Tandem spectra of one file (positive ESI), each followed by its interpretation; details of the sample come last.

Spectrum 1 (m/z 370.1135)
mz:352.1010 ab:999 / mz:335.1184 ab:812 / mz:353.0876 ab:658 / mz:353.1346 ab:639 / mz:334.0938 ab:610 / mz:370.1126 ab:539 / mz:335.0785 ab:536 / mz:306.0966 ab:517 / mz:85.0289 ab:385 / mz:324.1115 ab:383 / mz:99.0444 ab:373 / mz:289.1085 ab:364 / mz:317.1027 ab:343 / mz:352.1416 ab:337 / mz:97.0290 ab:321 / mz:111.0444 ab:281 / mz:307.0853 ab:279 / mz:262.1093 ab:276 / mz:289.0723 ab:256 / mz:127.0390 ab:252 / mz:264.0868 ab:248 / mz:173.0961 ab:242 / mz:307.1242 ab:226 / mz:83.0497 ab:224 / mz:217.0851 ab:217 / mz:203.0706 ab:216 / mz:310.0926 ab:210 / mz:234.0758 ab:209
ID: Tentative composition C16H20NO9+. Retention time: 1.0 min.
Peak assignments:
  370.1126 C16H20NO9+ precursor
  353.0876 C16H17O9+ loss of NH3
  334.0938 C16H16NO7+ loss of 2 H2O
  310.0926 C14H16NO7+ loss of C2H4O2
  289.0723 C15H13O6+ loss of CH7NO3
  264.0868 C13H14NO5+
  234.0758 C12H12NO4+
  203.0706 C12H11O3+
  127.0390 C6H7O3+
  111.0444 C6H7O2+
  99.0444 C5H7O2+
  97.0290 C5H5O2+
  85.0289 C4H5O2+
  83.0497 C5H7O+

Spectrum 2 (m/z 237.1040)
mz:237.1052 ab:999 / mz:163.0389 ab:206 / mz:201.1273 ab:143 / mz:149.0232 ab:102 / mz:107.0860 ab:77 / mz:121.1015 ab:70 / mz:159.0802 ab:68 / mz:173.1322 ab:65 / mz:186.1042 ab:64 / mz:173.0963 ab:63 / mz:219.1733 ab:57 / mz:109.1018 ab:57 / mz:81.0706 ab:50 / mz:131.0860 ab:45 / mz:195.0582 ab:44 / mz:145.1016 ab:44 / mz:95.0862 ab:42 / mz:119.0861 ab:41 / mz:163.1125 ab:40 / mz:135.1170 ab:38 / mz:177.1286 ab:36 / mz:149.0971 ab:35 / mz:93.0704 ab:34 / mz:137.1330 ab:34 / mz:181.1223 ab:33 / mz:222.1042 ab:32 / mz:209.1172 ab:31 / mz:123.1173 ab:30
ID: Mass differences fit HCl to 201.1273, C3H6 to 195.0582. Small ions: 163.1125 C11H15O+, 149.0971 C10H13O+, 137.1330 C10H17+, 135.1170 C10H15+, 131.0860 C10H11+, 123.1173 C9H15+, 121.1015 C9H13+, 119.0861 C9H11+, 109.1018 C8H13+, 107.0860 C8H11+, 95.0862 C7H11+, 93.0704 C7H9+, 81.0706 C6H9+. Retention time: 10.1 min.

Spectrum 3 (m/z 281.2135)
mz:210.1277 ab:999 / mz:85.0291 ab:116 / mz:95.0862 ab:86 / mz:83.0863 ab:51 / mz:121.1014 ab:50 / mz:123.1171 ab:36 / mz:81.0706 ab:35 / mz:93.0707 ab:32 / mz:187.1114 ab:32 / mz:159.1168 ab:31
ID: Small ions: 95.0862 C7H11+, 85.0291 C4H5O2+, 83.0863 C6H11+. Retention time: 11.2 min.

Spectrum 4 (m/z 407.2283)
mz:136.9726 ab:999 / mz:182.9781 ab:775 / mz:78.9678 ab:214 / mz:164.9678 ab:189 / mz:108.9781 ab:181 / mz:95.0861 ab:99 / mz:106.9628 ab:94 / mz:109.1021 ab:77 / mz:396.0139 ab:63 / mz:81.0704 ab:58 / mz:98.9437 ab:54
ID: C20H39O4S2+; most likely C20H38O4S2 as [M+H]+. No structure assigned. Retention time: 11.6 min.
Ranked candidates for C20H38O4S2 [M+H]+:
  CCCCC(CC)COC(=O)CSSCC(=O)OCC(CC)CCCC 40%
  CC(C)CCCCCOC(=O)CSSCC(=O)OCCCCCC(C)C 6%
  octyl 2-[(2-octoxy-2-oxoethyl)disulfanyl]acetate, CCCCCCCCOC(=O)CSSCC(=O)OCCCCCCCC 4%
  something else 50%
Peak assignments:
  182.9781 C4H7O4S2+
  164.9678 C4H5O3S2+
  136.9726 C3H5O2S2+
  109.1021 C8H13+
  108.9781 C2H5OS2+
  106.9628 C2H3OS2+
  95.0861 C7H11+
  81.0704 C6H9+
  78.9678 CH3S2+

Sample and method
Source given for the study: environmental samples
Acquired on: Q Exactive
Preparation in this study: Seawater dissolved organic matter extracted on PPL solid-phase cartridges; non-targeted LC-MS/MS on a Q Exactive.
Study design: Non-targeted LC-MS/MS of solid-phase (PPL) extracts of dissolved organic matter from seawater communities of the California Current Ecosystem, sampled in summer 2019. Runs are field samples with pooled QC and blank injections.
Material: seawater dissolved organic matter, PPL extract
Extract: PPL solid-phase extraction
Setting: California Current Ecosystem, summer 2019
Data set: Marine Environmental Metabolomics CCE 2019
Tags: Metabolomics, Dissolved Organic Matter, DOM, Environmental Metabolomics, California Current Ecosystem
